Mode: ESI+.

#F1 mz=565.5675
dominant	310.310 [C20H40NO+]	282.279 [C18H36NO+]
major	327.337 [C20H43N2O+]	309.326 [C20H41N2+]	299.306 [C18H39N2O+]	281.295 [C18H37N2+]
minor	565.567 [precursor]
Assignment: Likely N-[2-(hexadecanoylamino)ethyl]octadecanamide, CCCCCCCCCCCCCCCCCC(=O)NCCNC(=O)CCCCCCCCCCCCCCC or a close isomer (C36H72N2O2, [M+H]+). Class: Fatty Acyls. (p = 0.73). Observed at 12.1 min.
Structure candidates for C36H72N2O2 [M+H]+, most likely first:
- N-[2-(hexadecanoylamino)ethyl]octadecanamide, CCCCCCCCCCCCCCCCCC(=O)NCCNC(=O)CCCCCCCCCCCCCCC: 73%
- none of these: 27%

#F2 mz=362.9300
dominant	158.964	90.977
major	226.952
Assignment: Probably not a sample metabolite as such: salt cluster ion, C2H9O10SNa6+. (p = 0.97). Observed at 12.7 min.

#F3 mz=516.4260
dominant	309.243	295.227	277.217 [C18H29O2+]	95.086 [C7H11+]	85.101 [C6H13+]
major	185.118 [C10H17O3+]	165.128 [C11H17O+]	139.112 [C9H15O+]	113.096 [C7H13O+]	81.070 [C6H9+]
Assignment: Tentative composition C29H58NO6+. Another ion of the same compound would help confirm this. (p = 0.57). Observed at 11.6 min.

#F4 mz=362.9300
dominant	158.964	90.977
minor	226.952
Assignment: Probably not a sample metabolite as such: salt cluster ion, C2H9O10SNa6+. (p = 0.97). Observed at 12.3 min.

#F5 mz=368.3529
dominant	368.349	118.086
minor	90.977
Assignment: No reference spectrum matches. Ranked ion formulas (unconfirmed): C23H46NO2+ (60% of fragment height). Small ions: 118.086 C5H12NO2+. Observed at 13.0 min.

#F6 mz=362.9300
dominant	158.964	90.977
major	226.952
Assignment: Probably not a sample metabolite as such: salt cluster ion, C2H9O10SNa6+. (p = 0.97). Observed at 12.9 min.

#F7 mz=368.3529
dominant	368.351 [precursor]	118.086 [C5H12NO2+]
minor	90.977
Assignment: Tentative composition C23H46NO2+. (p = 0.81). Observed at 12.8 min.

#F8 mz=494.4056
dominant	117.055 [C5H9O3+]
minor	267.144 [C11H23O7+]	161.082 [C7H13O4+]	133.086	103.076 [C5H11O2+]	89.060	85.101 [C6H13+]
trace	103.039
Assignment: Tentatively CCCCCCCCCCCCCCCOCCOCCOCCOCCOCC(=O)OC or a related isomer (C26H52O7, [M+NH4]+). Class: Carboxylic acids and derivatives. (p = 0.70). Observed at 11.6 min.
Structure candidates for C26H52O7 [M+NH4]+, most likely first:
- CCCCCCCCCCCCCCCOCCOCCOCCOCCOCC(=O)OC: 70%
- none of these: 30%

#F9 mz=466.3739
dominant	117.055 [C5H9O3+]
major	267.144 [C11H23O7+]	89.060
minor	161.081 [C7H13O4+]	133.086	85.101 [C6H13+]
trace	466.374 [precursor]	207.123	103.075	87.044
Assignment: Tentatively CCCCCCCCCCCCCOCCOCCOCCOCCOCC(=O)OC or a related isomer (C24H48O7, [M+NH4]+). Class: Carboxylic acids and derivatives. (p = 0.62). Observed at 11.3 min.
Structure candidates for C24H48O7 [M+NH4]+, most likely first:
- CCCCCCCCCCCCCOCCOCCOCCOCCOCC(=O)OC: 62%
- none of these: 38%

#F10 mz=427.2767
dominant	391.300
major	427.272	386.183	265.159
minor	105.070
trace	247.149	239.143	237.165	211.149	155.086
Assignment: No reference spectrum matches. Ranked ion formulas (unconfirmed): C28H40ClO+ (68% of fragment height). Mass differences fit HCl to 391.300. Observed at 12.2 min.

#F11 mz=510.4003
dominant	117.055 [C5H9O3+]
major	89.060 [C4H9O2+]
minor	510.400 [precursor]	311.170 [C13H27O8+]	177.112 [C8H17O4+]	161.081 [C7H13O4+]	133.086 [C6H13O3+]	85.101 [C6H13+]
trace	103.075	87.044
Assignment: Tentatively CCCCCCCCCCCCCOCCOCCOCCOCCOCCOCC(=O)OC or a related isomer (C26H52O8, [M+NH4]+). Class: Carboxylic acids and derivatives. (p = 0.52). Observed at 11.3 min.
Structure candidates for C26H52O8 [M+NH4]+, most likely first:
- CCCCCCCCCCCCCOCCOCCOCCOCCOCCOCC(=O)OC: 52%
- none of these: 48%

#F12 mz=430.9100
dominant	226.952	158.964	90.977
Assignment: Likely inorganic or metal-containing ion. (p = 0.80). Observed at 12.8 min.

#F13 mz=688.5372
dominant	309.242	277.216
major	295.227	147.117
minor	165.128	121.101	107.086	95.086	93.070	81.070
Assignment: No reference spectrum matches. Ranked ion formulas (unconfirmed): C38H74NO9+ (97% of fragment height). Top candidate: [M+H]+ of C38H73NO9. Assuming C38H74NO9+: assigned ions: 309.242 C19H33O3+, 295.227 C18H31O3+, 277.216 C18H29O2+, 165.128 C11H17O+, 147.117 C11H15+, 121.101 C9H13+, 107.086 C8H11+, 95.086 C7H11+, 93.070 C7H9+, 81.070 C6H9+. Observed at 11.6 min.

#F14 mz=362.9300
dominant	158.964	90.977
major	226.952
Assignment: Probably not a sample metabolite as such: salt cluster ion, C2H9O10SNa6+. (p = 0.97). Observed at 13.0 min.

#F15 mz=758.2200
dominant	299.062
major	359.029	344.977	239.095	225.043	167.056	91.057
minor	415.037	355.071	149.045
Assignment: Likely siloxane background ion. (p = 0.95). Observed at 12.8 min.

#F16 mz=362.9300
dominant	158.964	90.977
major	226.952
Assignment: Probably not a sample metabolite as such: salt cluster ion, C2H9O10SNa6+. (p = 0.97). Observed at 12.6 min.

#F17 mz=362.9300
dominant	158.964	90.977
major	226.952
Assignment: Probably not a sample metabolite as such: salt cluster ion, C2H9O10SNa6+. (p = 0.97). Observed at 12.5 min.

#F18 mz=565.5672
dominant	310.310 [C20H40NO+]	282.279 [C18H36NO+]
major	327.337 [C20H43N2O+]	309.326 [C20H41N2+]	299.305 [C18H39N2O+]	281.295 [C18H37N2+]
minor	565.566 [precursor]
Assignment: Likely N-[2-(hexadecanoylamino)ethyl]octadecanamide, CCCCCCCCCCCCCCCCCC(=O)NCCNC(=O)CCCCCCCCCCCCCCC or a close isomer (C36H72N2O2, [M+H]+). Class: Fatty Acyls. (p = 0.73). Observed at 12.2 min.
Structure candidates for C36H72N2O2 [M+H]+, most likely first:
- N-[2-(hexadecanoylamino)ethyl]octadecanamide, CCCCCCCCCCCCCCCCCC(=O)NCCNC(=O)CCCCCCCCCCCCCCC: 73%
- none of these: 27%

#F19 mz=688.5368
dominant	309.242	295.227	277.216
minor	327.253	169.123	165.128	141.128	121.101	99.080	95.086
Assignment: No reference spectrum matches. Ranked ion formulas (unconfirmed): C38H74NO9+ (100% of fragment height). Top candidate: [M+H]+ of C38H73NO9. Assuming C38H74NO9+: peaks explained: 327.253 C19H35O4+, 309.242 C19H33O3+, 295.227 C18H31O3+, 277.216 C18H29O2+, 169.123 C10H17O2+, 165.128 C11H17O+, 141.128 C9H17O+, 121.101 C9H13+, 99.080 C6H11O+, 95.086 C7H11+. Observed at 11.4 min.

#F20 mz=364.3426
dominant	151.097 [C6H15O4+]	89.060
major	117.055 [C5H9O3+]
minor	133.086	107.070 [C4H11O3+]
trace	332.267	179.092	85.101
Assignment: Tentatively 2-[2-(2-tetradecoxyethoxy)ethoxy]ethanol, CCCCCCCCCCCCCCOCCOCCOCCO or a related isomer (C20H42O4, [M+NH4]+). Class: Organooxygen compounds. (p = 0.59). Observed at 11.3 min.
Structure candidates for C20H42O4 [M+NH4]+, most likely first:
- 2-[2-(2-tetradecoxyethoxy)ethoxy]ethanol, CCCCCCCCCCCCCCOCCOCCOCCO: 59%
- none of these: 41%

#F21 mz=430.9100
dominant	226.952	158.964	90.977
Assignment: Likely inorganic or metal-containing ion. (p = 0.80). Observed at 12.7 min.

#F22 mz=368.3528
dominant	368.351 [precursor]	118.086 [C5H12NO2+]
minor	90.977
trace	158.964
Assignment: Tentative composition C23H46NO2+. (p = 0.81). Observed at 12.9 min.

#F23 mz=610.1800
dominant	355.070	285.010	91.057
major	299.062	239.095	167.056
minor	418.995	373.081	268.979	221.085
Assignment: Likely siloxane background ion. (p = 0.95). Observed at 12.2 min.

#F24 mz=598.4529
dominant	117.055 [C5H9O3+]
major	89.060 [C4H9O2+]
minor	598.456 [precursor]	161.081 [C7H13O4+]	159.065 [C7H11O4+]	133.086 [C6H13O3+]	85.102 [C6H13+]
trace	255.233	177.112	99.044
Assignment: Tentatively CCCCCCCCCCCCCOCCOCCOCCOCCOCCOCCOCCOCC(=O)OC or a related isomer (C30H60O10, [M+NH4]+). Class: Carboxylic acids and derivatives. (p = 0.61). Observed at 11.3 min.
Structure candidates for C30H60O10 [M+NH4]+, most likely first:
- CCCCCCCCCCCCCOCCOCCOCCOCCOCCOCCOCCOCC(=O)OC: 61%
- none of these: 39%

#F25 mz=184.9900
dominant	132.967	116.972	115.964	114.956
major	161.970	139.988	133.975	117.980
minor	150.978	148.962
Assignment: Likely inorganic or metal-containing ion. (p = 0.80). Observed at 11.8 min.

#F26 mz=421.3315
dominant	357.278 [C24H37O2+ loss of C2H8O2]	341.266
major	81.070 [C6H9+]
minor	403.356	389.302	159.117 [C12H15+]	135.118 [C10H15+]	121.101 [C9H13+]	109.101 [C8H13+]	95.086 [C7H11+]
Assignment: C26H45O4+; most likely C26H44O4 as [M+H]+. No structure assigned. Class: Steroids and steroid derivatives. (p = 0.81). Observed at 11.5 min.
Structure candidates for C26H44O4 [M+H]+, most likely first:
- Obeticholic acid, CCC1C(O)C2C3CCC(C(C)CCC(=O)O)C3(C)CCC2C2(C)CCC(O)CC12: 30%
- CCOC1CC2CC(O)CCC2(C)C2CCC3(C)C(C(C)CCC(=O)O)CCC3C12: 8%
- COC1CCC2(C)C(C1)CC(OC)C1C2CCC2(C)C(C(C)CCC(=O)O)CCC12: 7%
- CCC1C(O)C2C3CCC(C(C)CC(=O)OC)C3(C)CCC2C2(C)CCC(O)CC12: 3%
- none of these: 52%

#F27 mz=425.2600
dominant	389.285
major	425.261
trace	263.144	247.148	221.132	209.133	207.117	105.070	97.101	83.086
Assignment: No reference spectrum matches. Ranked ion formulas (unconfirmed): C28H38ClO+ (97% of fragment height). Observed at 12.0 min.

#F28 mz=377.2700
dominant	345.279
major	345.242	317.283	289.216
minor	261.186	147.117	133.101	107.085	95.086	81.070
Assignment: Ion formula C23H37O4+; adduct and structure open. This scan alone may not settle the call. Observed at 11.5 min.

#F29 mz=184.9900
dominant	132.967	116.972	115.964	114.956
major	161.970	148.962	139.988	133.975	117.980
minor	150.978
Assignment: Likely inorganic or metal-containing ion. (p = 0.80). Observed at 11.7 min.

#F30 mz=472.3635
dominant	391.285 [C24H39O4+ loss of C2H11NO2]	177.128 [C12H17O+]
major	423.311 [C25H43O5+ loss of CH7NO]	305.211	135.081 [C9H11O+]
minor	207.138 [C13H19O2+]	151.112 [C10H15O+]	149.096 [C10H13O+]	133.101 [C10H13+]	109.065 [C7H9O+]
Assignment: Tentative composition C26H50NO6+. (p = 0.75). Observed at 11.3 min.

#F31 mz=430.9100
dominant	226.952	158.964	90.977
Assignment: Likely inorganic or metal-containing ion. (p = 0.80). Observed at 12.6 min.

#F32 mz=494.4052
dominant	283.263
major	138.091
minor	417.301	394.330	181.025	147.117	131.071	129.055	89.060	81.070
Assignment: Ion formula C26H56NO7+; adduct and structure open. This scan alone may not settle the call. Some main peaks are unassigned, so the spectrum may be mixed. Observed at 11.4 min.

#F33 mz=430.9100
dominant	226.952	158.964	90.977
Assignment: Likely inorganic or metal-containing ion. (p = 0.80). Observed at 12.9 min.

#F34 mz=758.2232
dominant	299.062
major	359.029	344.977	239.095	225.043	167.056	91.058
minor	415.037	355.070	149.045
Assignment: Likely siloxane background ion. (p = 0.95). Observed at 12.8 min.

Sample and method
Source given for the study: environmental samples
MS platform: Q Exactive
Extract: solid-phase extraction (PPL)
Material: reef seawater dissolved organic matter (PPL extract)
Setting: coral reef, Moorea
Project: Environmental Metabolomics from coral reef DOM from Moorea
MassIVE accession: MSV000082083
